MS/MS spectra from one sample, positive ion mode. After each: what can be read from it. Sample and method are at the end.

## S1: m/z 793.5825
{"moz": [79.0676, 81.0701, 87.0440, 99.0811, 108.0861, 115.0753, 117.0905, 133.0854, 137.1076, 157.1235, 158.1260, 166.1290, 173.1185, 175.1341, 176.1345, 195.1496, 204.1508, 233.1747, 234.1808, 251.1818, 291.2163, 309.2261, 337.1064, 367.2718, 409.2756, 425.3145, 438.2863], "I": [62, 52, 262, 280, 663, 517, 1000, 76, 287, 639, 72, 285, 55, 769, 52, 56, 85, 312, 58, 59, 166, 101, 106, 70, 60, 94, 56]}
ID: By mass alone: 137.1076 C8H13N2+, 99.0811 C6H11O+, 87.0440 C4H7O2+, 81.0701 C6H9+. Formula: undetermined. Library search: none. It comes off at 591 s.

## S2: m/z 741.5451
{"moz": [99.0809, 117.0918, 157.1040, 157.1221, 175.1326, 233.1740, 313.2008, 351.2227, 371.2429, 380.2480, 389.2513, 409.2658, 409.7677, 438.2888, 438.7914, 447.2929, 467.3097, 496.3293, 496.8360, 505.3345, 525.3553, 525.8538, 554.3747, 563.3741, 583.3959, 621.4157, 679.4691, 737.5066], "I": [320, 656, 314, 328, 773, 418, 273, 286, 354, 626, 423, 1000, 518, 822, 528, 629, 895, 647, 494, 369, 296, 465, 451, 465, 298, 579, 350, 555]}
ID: By mass alone: 117.0918 C6H13O2+, 99.0809 C6H11O+. Formula: undetermined. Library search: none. It comes off at 622 s.

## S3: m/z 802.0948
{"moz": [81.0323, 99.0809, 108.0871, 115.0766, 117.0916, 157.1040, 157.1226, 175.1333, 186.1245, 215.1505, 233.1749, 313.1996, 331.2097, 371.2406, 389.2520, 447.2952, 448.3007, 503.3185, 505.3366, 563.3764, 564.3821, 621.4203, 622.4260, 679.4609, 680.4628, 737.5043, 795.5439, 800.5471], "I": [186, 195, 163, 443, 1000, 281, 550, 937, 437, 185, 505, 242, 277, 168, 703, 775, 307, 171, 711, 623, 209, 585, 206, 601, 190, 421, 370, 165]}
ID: By mass alone: 157.1226 C9H17O2+, 117.0916 C6H13O2+, 99.0809 C6H11O+. Formula: undetermined. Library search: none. It comes off at 591 s.

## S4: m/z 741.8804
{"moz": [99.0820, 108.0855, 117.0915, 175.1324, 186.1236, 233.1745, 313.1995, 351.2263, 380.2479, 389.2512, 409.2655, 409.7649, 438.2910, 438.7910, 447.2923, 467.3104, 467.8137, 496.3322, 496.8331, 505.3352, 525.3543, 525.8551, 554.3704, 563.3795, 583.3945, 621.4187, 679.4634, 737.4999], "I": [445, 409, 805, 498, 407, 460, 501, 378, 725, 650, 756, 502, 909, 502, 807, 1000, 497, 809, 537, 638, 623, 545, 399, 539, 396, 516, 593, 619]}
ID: By mass alone: 117.0915 C6H13O2+. Formula: undetermined. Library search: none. It comes off at 620 s.

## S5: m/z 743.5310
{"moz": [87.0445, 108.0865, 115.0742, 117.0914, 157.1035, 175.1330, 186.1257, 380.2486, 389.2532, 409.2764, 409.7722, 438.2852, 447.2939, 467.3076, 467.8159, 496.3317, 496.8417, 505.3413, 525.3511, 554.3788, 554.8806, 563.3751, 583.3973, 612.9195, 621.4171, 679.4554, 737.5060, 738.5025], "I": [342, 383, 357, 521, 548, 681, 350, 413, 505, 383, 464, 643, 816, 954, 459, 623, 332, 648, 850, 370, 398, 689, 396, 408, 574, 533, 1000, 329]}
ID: By mass alone: 117.0914 C6H13O2+, 87.0445 C4H7O2+. Formula: undetermined. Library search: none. It comes off at 599 s.

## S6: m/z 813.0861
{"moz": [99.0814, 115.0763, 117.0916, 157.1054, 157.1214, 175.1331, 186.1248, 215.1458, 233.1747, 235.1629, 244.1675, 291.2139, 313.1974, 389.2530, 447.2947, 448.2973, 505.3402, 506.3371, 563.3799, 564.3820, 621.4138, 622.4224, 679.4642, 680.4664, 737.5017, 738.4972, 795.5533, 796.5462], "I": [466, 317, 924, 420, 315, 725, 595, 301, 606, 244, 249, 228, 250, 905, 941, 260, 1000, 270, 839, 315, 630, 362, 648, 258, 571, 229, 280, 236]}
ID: By mass alone: 117.0916 C6H13O2+, 115.0763 C6H11O2+, 99.0814 C6H11O+. Formula: undetermined. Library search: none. It comes off at 589 s.

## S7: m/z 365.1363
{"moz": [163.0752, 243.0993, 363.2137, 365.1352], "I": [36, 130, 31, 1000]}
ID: Best ion formula, uncertain: C20H22NaO5+. Estimated probability 0.90. It comes off at 631 s.
Peak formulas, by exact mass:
365.1352 C20H22NaO5+ (precursor)
243.0993 C13H16NaO3+ loss of C7H6O2
163.0752 C10H11O2+

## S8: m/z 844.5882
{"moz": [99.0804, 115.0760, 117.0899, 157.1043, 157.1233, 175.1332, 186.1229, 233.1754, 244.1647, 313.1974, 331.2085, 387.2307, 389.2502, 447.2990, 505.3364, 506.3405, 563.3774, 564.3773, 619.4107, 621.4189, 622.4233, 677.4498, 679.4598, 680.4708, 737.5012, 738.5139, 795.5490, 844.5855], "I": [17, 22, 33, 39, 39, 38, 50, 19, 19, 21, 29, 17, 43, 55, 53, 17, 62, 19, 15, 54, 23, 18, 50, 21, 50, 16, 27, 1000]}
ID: By mass alone: 157.1233 C9H17O2+, 115.0760 C6H11O2+. Formula: undetermined. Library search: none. It comes off at 604 s.

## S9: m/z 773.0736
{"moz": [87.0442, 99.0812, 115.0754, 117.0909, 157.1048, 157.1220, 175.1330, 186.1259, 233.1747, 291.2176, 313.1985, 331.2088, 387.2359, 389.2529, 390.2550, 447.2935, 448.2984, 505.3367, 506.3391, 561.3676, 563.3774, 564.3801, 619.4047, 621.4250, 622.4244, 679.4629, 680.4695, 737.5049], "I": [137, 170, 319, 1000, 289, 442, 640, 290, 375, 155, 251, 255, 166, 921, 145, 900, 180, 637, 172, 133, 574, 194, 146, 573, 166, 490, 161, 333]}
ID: By mass alone: 99.0812 C6H11O+, 87.0442 C4H7O2+. Formula: undetermined. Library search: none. It comes off at 578 s.

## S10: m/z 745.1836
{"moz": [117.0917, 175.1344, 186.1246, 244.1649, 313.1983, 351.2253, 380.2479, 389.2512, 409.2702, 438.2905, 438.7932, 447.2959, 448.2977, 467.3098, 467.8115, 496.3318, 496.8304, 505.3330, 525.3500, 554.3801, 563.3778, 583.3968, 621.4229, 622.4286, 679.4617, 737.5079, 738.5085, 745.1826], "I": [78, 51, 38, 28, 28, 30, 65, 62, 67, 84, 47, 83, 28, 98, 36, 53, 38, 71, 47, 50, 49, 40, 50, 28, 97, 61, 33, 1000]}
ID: By mass alone: 117.0917 C6H13O2+. Formula: undetermined. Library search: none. It comes off at 610 s.

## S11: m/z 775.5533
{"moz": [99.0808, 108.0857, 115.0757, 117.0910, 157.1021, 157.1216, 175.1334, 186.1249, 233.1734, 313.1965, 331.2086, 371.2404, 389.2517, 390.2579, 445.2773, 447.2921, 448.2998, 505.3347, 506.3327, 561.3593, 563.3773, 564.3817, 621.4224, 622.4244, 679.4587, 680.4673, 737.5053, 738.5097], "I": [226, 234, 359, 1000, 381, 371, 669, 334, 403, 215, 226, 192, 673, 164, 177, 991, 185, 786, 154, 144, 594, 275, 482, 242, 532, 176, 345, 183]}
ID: By mass alone: 157.1021 C12H13+, 115.0757 C6H11O2+, 99.0808 C6H11O+. Formula: undetermined. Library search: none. It comes off at 577 s.

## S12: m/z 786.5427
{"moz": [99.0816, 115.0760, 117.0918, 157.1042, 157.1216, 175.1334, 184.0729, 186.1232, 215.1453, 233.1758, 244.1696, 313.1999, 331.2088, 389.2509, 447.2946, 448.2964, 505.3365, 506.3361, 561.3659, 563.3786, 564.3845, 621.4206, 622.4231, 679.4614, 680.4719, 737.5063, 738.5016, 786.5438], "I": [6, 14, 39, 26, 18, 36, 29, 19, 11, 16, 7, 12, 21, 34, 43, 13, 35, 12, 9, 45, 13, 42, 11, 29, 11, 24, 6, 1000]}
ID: Best ion formula, uncertain: C44H78NNaO7P+. This ion alone may not settle the call. It comes off at 579 s.

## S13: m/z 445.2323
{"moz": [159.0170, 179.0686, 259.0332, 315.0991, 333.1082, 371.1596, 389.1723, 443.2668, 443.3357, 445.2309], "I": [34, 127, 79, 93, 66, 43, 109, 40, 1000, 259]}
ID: Best ion formula, uncertain: C20H39NaO7P+. Much of the strong signal is not assigned to this ion. It comes off at 625 s.

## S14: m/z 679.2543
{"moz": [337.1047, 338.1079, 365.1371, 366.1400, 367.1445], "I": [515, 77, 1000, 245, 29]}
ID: Formula candidates: C26H44N2NaO17+ (score 0.13, explains 94%); C28H43N2O17+ (score 0.10, explains 94%). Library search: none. It comes off at 612 s.

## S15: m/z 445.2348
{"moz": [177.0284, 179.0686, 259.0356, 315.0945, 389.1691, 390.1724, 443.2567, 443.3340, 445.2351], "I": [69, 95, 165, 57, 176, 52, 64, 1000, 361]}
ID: Best ion formula, uncertain: C20H39NaO7P+. Much of the strong signal is not assigned to this ion. It comes off at 594 s.

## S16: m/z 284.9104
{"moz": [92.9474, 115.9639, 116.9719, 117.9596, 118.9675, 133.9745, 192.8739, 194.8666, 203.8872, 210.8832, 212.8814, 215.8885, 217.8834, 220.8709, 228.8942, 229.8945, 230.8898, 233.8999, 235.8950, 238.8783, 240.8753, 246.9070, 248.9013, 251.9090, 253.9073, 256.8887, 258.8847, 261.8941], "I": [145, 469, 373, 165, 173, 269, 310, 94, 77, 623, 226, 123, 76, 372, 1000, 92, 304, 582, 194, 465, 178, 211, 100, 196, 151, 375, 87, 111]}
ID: Reads as inorganic or metal-containing ion. Estimated probability 0.80. It comes off at 615 s.

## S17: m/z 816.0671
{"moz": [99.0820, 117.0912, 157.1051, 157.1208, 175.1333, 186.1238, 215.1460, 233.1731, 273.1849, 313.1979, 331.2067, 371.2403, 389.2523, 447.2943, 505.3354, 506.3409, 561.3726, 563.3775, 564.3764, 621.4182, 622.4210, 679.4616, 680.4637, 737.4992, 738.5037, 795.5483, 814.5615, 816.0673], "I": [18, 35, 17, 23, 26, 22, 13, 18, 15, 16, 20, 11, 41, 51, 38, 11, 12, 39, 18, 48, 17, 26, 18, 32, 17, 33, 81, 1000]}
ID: By mass alone: 117.0912 C6H13O2+. Formula: undetermined. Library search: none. It comes off at 589 s.

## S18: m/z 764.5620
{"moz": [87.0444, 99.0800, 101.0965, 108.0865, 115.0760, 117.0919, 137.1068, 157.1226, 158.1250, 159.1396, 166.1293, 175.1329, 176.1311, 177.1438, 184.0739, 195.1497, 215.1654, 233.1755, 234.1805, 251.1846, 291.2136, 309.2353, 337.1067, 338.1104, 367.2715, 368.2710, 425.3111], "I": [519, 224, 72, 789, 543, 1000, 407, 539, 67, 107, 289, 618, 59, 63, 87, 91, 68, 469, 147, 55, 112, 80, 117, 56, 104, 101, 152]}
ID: Tentatively the lipid PC O-36:6 (C44H78NO7P, [M+H]+). This scan alone may not settle the call. Estimated probability 0.69. It comes off at 578 s.
Peak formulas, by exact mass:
233.1755 C12H25O4+
215.1654 C12H23O3+
184.0739 C5H15NO4P+
175.1329 C9H19O3+
157.1226 C9H17O2+
117.0919 C6H13O2+
115.0760 C6H11O2+
101.0965 C6H13O+
99.0800 C6H11O+
87.0444 C4H7O2+

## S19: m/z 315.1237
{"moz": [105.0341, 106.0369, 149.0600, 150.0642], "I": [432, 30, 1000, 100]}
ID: Likely Diethylene glycol dibenzoate, O=C(OCCOCCOC(=O)c1ccccc1)c1ccccc1 or a close isomer (C18H18O5, [M+H]+). Estimated probability 0.89. It comes off at 586 s.
Peak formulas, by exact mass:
149.0600 C9H9O2+ loss of C9H10O3
105.0341 C7H5O+
Structure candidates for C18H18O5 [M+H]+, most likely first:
Diethylene glycol dibenzoate, O=C(OCCOCCOC(=O)c1ccccc1)c1ccccc1 (0.42)
other (0.58)

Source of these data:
Sample origin: Homo sapiens
Mass spectrometer: maXis
Study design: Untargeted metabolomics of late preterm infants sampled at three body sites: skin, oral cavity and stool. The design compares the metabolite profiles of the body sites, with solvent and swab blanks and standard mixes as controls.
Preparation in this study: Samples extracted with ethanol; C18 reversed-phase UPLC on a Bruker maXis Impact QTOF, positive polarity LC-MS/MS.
Sample metadata: material: oral cavity swab; method: C18 RP-UPLC maXis Impact positive mode; clinical group: healthy late preterm infant
